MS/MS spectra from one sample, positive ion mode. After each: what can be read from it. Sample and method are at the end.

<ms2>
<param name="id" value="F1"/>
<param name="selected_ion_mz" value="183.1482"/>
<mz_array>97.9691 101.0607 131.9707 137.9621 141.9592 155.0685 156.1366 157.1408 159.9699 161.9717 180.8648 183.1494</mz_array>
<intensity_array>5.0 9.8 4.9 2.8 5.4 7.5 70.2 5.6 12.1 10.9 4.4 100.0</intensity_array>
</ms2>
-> Ion formula C10H19N2O+; adduct and structure open. This scan alone may not settle the call. tR 201 s.

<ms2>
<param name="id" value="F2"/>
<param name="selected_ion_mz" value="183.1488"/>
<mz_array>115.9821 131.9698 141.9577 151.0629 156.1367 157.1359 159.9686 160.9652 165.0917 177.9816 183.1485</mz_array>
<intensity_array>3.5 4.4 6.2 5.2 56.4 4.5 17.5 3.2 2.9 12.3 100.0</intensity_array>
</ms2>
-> Ion formula C10H19N2O+; adduct and structure open. This scan alone may not settle the call. tR 202 s.

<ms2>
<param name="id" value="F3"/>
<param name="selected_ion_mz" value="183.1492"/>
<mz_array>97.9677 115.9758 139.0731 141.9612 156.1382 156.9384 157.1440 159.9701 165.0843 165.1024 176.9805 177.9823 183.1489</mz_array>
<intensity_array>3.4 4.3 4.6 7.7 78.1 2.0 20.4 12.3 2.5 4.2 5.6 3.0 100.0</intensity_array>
<label>"" "" "" "" "C9H18NO+" "" "" "" "" "" "" "" "C10H19N2O+ (precursor)"</label>
</ms2>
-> Likely formula C10H18N2O ([M+H]+, ion C10H19N2O+). This scan alone may not settle the call. tR 202 s.

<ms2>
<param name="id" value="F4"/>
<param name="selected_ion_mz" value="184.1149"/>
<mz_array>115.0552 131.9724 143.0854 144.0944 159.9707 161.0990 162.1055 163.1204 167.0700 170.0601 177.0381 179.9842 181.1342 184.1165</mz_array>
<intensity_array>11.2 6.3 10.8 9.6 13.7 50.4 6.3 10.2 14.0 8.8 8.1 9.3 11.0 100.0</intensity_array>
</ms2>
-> By mass alone: 115.0552 C9H7+. tR 206 s.

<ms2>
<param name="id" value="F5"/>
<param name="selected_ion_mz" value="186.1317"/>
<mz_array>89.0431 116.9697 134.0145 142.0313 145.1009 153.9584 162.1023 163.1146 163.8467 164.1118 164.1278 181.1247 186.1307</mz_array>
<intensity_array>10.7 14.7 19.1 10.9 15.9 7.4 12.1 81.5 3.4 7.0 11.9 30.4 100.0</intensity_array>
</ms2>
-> Not annotated. tR 213 s.

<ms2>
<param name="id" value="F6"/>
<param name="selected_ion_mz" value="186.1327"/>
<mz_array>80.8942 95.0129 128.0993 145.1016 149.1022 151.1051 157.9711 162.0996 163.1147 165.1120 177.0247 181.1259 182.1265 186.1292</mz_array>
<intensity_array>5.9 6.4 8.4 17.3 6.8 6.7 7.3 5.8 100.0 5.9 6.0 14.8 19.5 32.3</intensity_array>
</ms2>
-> Not annotated. tR 214 s.

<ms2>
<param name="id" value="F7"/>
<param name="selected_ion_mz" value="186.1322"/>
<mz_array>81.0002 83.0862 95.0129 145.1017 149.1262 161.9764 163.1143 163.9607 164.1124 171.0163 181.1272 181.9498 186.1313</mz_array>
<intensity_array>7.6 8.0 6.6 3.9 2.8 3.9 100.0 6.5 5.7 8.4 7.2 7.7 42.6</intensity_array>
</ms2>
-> By mass alone: 83.0862 C6H11+. tR 215 s.

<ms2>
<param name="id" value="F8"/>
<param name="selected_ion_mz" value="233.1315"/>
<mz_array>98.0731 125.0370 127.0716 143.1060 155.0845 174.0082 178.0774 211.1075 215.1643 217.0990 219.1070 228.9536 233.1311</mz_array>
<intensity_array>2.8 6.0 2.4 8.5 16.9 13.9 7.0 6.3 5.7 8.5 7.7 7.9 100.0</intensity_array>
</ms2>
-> Ion formula probably C18H17+. tR 251 s.

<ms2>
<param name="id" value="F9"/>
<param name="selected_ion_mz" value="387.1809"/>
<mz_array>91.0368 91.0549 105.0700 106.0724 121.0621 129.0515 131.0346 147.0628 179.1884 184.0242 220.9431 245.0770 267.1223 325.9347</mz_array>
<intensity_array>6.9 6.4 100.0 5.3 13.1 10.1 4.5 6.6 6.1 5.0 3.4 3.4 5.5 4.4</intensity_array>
<label>"" "C7H7+" "C8H9+" "" "" "" "C5H7O4+" "" "" "" "" "" "C14H19O5+" ""</label>
</ms2>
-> Likely formula C22H26O6 ([M+H]+, ion C22H27O6+). This scan alone may not settle the call. tR 289 s.
Structure candidates for C22H26O6 [M+H]+, most likely first: 0.42 Cc1ccc(C2OC3COC(c4ccc(C)cc4)OC3C(C(O)CO)O2)cc1; 0.06 Cc1ccccc1C1OC2COC(c3ccccc3C)OC2C(C(O)CO)O1; 0.03 Cc1ccc(C2OCC(C3OC(c4ccc(C)cc4)OC3C(O)CO)O2)cc1; 0.03 Cc1ccc(C2OCC(C(O)C(O)C3COC(c4ccc(C)cc4)O3)O2)cc1; 0.46 none of these

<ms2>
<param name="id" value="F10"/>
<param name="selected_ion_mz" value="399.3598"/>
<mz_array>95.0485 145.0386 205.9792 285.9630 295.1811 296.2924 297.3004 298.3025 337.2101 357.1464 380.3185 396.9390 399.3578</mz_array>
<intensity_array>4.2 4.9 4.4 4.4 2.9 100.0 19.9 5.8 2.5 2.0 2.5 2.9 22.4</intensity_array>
<label>"C6H7O+" "" "" "" "" "C19H38NO+" "" "" "" "" "" "" "C23H47N2O3+ (precursor)"</label>
</ms2>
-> Likely pendecamaine, CCCCCCCCCCCCCCCC(=O)NCCC[N+](C)(C)CC(=O)[O-] or a close isomer (C23H46N2O3, [M+H]+). Likely class: Carboxylic acids and derivatives. tR 350 s.
Structure candidates for C23H46N2O3 [M+H]+, most likely first: 0.79 pendecamaine, CCCCCCCCCCCCCCCC(=O)NCCC[N+](C)(C)CC(=O)[O-]; 0.21 none of these

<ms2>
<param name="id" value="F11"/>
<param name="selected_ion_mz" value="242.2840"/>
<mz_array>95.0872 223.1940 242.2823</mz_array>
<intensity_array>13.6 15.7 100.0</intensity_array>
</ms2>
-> Ion formula probably C16H36N+. This scan alone may not settle the call. tR 351 s.

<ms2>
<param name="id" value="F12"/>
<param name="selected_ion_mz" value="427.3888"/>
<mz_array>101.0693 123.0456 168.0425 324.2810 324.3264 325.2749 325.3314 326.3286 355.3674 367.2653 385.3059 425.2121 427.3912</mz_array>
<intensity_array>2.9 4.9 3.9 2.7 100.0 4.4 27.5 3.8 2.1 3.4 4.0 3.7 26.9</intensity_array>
<label>"" "" "" "" "C21H42NO+" "C20H37O3+" "" "" "" "" "" "" "C25H51N2O3+ (precursor)"</label>
</ms2>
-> [M+H]+ of C25H50N2O3; a weak lead is carboxymethyl-dimethyl-[3-(octadecanoylamino)propyl]azanium, CCCCCCCCCCCCCCCCCC(=O)NCCC[N+](C)(C)CC(=O)[O-] or something close to it. tR 384 s.
Structure candidates for C25H50N2O3 [M+H]+, most likely first: 0.67 carboxymethyl-dimethyl-[3-(octadecanoylamino)propyl]azanium, CCCCCCCCCCCCCCCCCC(=O)NCCC[N+](C)(C)CC(=O)[O-]; 0.06 CC(C)CCCCCCCCCCCCCCC(=O)NCCC[N+](C)(C)CC(=O)[O-]; 0.27 none of these

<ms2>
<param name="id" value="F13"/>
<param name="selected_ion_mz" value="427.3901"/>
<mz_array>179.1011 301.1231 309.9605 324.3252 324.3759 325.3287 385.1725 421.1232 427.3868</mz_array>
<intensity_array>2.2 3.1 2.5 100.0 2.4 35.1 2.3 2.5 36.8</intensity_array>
<label>"" "" "" "C21H42NO+" "" "" "" "" "C25H51N2O3+ (precursor)"</label>
</ms2>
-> [M+H]+ of C25H50N2O3; a weak lead is carboxymethyl-dimethyl-[3-(octadecanoylamino)propyl]azanium, CCCCCCCCCCCCCCCCCC(=O)NCCC[N+](C)(C)CC(=O)[O-] or something close to it. tR 384 s.
Structure candidates for C25H50N2O3 [M+H]+, most likely first: 0.61 carboxymethyl-dimethyl-[3-(octadecanoylamino)propyl]azanium, CCCCCCCCCCCCCCCCCC(=O)NCCC[N+](C)(C)CC(=O)[O-]; 0.04 CC(C)CCCCCCCCCCCCCCC(=O)NCCC[N+](C)(C)CC(=O)[O-]; 0.35 none of these

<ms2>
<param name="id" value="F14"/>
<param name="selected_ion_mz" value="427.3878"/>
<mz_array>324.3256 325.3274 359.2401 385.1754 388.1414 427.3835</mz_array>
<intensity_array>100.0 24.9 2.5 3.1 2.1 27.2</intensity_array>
<label>"C21H42NO+" "" "" "" "" ""</label>
</ms2>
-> [M+H]+ of C25H50N2O3; a weak lead is carboxymethyl-dimethyl-[3-(octadecanoylamino)propyl]azanium, CCCCCCCCCCCCCCCCCC(=O)NCCC[N+](C)(C)CC(=O)[O-] or something close to it. This scan alone may not settle the call. tR 385 s.
Structure candidates for C25H50N2O3 [M+H]+, most likely first: 0.55 carboxymethyl-dimethyl-[3-(octadecanoylamino)propyl]azanium, CCCCCCCCCCCCCCCCCC(=O)NCCC[N+](C)(C)CC(=O)[O-]; 0.04 CC(C)CCCCCCCCCCCCCCC(=O)NCCC[N+](C)(C)CC(=O)[O-]; 0.41 none of these

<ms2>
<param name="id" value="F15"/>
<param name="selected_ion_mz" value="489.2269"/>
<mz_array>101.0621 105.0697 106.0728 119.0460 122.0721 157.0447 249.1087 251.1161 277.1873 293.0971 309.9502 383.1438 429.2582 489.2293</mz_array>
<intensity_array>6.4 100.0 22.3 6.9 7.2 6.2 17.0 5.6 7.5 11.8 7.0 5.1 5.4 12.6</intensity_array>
<label>"" "C8H9+" "" "" "" "" "" "" "" "" "" "" "" "C30H33O6+ (precursor)"</label>
</ms2>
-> Ion formula probably C30H33O6+. This ion alone may not settle the call. tR 411 s.

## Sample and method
Organism: Homo sapiens
Acquired on: maXis
Preparation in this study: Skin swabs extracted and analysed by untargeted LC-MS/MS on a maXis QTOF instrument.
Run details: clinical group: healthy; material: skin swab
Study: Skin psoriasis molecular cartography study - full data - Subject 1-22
Keywords: Skin, Psoriasis
